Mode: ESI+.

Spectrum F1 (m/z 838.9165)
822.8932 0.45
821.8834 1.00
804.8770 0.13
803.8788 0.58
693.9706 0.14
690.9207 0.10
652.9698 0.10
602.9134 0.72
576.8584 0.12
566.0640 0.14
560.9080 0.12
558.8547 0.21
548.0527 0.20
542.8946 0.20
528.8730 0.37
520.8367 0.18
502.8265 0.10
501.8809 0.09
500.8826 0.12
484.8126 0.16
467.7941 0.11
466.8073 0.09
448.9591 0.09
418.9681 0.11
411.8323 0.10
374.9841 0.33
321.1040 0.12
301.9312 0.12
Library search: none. No confident formula. Neutral losses: NH3 to 821.8834, H2O + NH3 to 803.8788. Retention 82 s.

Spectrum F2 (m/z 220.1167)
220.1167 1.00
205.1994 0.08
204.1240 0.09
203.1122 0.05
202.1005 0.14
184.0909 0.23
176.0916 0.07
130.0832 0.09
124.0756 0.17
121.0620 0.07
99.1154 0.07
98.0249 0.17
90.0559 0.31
Likely formula C9H17NO5 ([M+H]+, ion C9H18NO5+). Retention 96 s.

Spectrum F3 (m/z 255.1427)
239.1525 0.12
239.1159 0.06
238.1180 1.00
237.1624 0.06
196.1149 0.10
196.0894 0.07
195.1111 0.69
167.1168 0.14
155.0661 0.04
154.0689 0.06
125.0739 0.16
Likely formula C11H18N4O3 ([M+H]+, ion C11H19N4O3+). This scan alone may not settle the call. Confidence 0.72. Retention 74 s.
Chance of each structure for C11H18N4O3 [M+H]+: NC(=O)NCCCC1NC(=O)C2CCCN2C1=O (in silico) 0.20 | not listed 0.80
Fragment ions: m/z 238.1180 C11H16N3O3+ | m/z 195.1111 C10H15N2O2+ | m/z 167.1168 C9H15N2O+

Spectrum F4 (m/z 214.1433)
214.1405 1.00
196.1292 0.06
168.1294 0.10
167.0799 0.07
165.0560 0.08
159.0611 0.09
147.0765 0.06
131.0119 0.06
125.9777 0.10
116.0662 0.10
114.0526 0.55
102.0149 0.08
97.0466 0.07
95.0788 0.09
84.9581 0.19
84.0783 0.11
Best ion formula, uncertain: C11H20NO3+. Retention 94 s.

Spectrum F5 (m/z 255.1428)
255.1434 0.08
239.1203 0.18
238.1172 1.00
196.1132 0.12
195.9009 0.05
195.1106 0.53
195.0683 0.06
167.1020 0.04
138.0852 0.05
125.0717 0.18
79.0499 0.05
Likely formula C11H18N4O3 ([M+H]+, ion C11H19N4O3+). This scan alone may not settle the call. Confidence 0.72. Retention 72 s.
Chance of each structure for C11H18N4O3 [M+H]+: NC(=O)NCCCC1NC(=O)C2CCCN2C1=O (in silico) 0.20 | not listed 0.80
Fragment ions: m/z 255.1434 C11H19N4O3+ precursor | m/z 238.1172 C11H16N3O3+ | m/z 195.1106 C10H15N2O2+ | m/z 138.0852 C3H12N3O3+

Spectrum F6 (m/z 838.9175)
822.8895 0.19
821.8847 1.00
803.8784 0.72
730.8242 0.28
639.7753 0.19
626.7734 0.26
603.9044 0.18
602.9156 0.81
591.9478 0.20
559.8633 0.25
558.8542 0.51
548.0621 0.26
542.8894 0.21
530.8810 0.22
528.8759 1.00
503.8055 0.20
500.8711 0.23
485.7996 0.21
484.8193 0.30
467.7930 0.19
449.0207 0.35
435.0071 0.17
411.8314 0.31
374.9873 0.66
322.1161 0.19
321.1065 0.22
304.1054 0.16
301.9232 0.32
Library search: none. No confident formula. Neutral losses: NH3 to 821.8847, H2O + NH3 to 803.8784. Retention 78 s.

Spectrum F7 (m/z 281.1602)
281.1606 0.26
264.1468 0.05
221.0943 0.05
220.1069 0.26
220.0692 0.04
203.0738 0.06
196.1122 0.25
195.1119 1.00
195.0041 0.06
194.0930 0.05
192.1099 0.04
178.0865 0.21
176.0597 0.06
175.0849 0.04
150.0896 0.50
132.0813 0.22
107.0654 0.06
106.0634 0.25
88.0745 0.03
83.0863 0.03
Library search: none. Formula candidates: C13H21N4O3+ 0.19. Retention 81 s.

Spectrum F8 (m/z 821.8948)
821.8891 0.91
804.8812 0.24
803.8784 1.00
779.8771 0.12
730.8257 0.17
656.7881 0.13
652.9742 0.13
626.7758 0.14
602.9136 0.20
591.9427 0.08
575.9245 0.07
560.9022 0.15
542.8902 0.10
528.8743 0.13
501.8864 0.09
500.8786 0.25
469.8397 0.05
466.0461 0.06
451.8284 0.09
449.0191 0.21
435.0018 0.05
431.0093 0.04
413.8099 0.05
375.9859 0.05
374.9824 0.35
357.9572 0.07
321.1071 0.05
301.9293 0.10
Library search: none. No confident formula. Neutral losses: H2O to 803.8784, C2H2O to 779.8771, C3H9NO2 to 730.8257. Retention 33 s.

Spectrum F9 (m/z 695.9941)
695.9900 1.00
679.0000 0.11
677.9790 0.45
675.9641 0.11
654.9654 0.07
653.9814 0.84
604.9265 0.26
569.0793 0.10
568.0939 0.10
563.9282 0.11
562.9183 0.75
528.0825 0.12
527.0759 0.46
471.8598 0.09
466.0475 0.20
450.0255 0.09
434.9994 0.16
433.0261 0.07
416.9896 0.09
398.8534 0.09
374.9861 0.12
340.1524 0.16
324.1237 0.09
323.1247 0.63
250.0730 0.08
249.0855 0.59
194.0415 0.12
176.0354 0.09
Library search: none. No confident formula. Neutral losses: H2O to 677.9790, C2H2O to 653.9814, C3H9NO2 to 604.9265. Retention 72 s.

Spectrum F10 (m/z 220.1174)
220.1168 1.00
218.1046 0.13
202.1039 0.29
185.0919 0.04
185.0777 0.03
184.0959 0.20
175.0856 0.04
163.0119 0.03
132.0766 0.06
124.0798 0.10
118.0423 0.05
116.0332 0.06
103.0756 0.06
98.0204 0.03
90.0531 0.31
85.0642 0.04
The ion is C9H18NO5+. This scan alone may not settle the call. Retention 96 s.

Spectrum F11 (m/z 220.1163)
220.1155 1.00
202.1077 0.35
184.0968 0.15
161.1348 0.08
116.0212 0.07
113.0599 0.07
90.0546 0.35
[M+H]+ of C9H17NO5, probably pantothenic acid, CC(C)(CO)C(O)C(=O)NCCC(=O)O. Confidence 0.88. Retention 83 s.
Chance of each structure for C9H17NO5 [M+H]+: pantothenic acid, CC(C)(CO)C(O)C(=O)NCCC(=O)O 0.88 | not listed 0.12
Fragment ions: m/z 220.1155 C9H18NO5+ precursor | m/z 184.0968 C9H14NO3+ | m/z 113.0599 C6H9O2+ | m/z 90.0546 C3H8NO2+

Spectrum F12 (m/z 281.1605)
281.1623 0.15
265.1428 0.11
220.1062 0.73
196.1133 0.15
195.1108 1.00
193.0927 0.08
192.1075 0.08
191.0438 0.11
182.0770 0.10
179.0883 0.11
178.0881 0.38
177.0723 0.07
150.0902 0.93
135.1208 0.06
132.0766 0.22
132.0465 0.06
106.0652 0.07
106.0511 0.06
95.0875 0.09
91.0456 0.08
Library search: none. Formula candidates: C13H21N4O3+ 0.15. By mass alone: 106.0652 C7H8N+. Retention 80 s.

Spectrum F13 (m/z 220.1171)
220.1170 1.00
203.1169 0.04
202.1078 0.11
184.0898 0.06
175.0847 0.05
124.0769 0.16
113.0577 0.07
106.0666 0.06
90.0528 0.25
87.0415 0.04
The ion is C9H18NO5+. This scan alone may not settle the call. Retention 92 s.

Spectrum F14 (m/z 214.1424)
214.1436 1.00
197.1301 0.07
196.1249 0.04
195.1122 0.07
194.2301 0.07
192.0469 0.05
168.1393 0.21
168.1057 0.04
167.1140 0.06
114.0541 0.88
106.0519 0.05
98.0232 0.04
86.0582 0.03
Likely formula C11H19NO3 ([M+H]+, ion C11H20NO3+). This scan alone may not settle the call. Confidence 0.72. Retention 96 s.
Fragment ions: m/z 214.1436 C11H20NO3+ precursor | m/z 114.0541 C5H8NO2+ | m/z 98.0232 C4H4NO2+

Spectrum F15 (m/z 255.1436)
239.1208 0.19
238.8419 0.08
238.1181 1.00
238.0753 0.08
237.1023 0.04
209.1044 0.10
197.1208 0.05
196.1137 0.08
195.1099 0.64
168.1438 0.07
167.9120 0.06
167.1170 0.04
Likely formula C11H18N4O3 ([M+H]+, ion C11H19N4O3+). This scan alone may not settle the call. Confidence 0.72. Retention 71 s.
Chance of each structure for C11H18N4O3 [M+H]+: NC(=O)NCCCC1NC(=O)C2CCCN2C1=O (in silico) 0.20 | not listed 0.80
Fragment ions: m/z 238.1181 C11H16N3O3+ | m/z 195.1099 C10H15N2O2+ | m/z 167.1170 C9H15N2O+

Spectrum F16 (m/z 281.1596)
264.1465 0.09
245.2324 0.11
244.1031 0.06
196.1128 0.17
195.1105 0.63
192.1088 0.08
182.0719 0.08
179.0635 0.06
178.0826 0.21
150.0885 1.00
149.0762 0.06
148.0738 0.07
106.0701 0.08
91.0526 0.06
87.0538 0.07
Likely formula C13H20N4O3 ([M+H]+, ion C13H21N4O3+). Likely class: Carboxylic acids and derivatives. Confidence 0.81. Retention 77 s.
Fragment ions: m/z 195.1105 C10H15N2O2+ | m/z 178.0826 C8H10N4O+• | m/z 150.0885 C7H10N4+• | m/z 148.0738 C9H10NO+ | m/z 91.0526 C7H7+ | m/z 87.0538 C3H7N2O+

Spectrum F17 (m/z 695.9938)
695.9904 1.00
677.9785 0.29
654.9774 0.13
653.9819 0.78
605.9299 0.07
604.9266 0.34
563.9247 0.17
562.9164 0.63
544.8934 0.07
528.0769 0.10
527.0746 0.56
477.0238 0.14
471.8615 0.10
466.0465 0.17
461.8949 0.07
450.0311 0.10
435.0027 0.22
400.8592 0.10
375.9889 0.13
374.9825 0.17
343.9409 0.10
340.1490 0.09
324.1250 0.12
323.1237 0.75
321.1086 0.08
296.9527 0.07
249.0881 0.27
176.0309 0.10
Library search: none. No confident formula. Neutral losses: H2O to 677.9785, C2H2O to 653.9819, C3H9NO2 to 604.9266. Retention 71 s.

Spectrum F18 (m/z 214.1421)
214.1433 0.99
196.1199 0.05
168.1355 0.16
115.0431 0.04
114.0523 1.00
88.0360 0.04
Best ion formula, uncertain: C11H20NO3+. This scan alone may not settle the call. Retention 95 s.

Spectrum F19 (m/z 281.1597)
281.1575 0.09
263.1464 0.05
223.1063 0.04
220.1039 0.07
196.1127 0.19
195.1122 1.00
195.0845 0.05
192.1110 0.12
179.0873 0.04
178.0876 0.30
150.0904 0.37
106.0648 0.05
Likely formula C13H20N4O3 ([M+H]+, ion C13H21N4O3+). Likely class: Carboxylic acids and derivatives. Confidence 0.85. Retention 80 s.
Fragment ions: m/z 263.1464 C13H19N4O2+ | m/z 195.1122 C10H15N2O2+ | m/z 192.1110 C10H14N3O+ | m/z 150.0904 C9H12NO+ | m/z 106.0648 C7H8N+

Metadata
Source: Homo sapiens
Acquired on: maXis
Study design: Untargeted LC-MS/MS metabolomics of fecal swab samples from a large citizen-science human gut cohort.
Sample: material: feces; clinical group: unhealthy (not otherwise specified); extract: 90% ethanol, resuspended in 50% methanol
Study: AmericanGut3K dataset
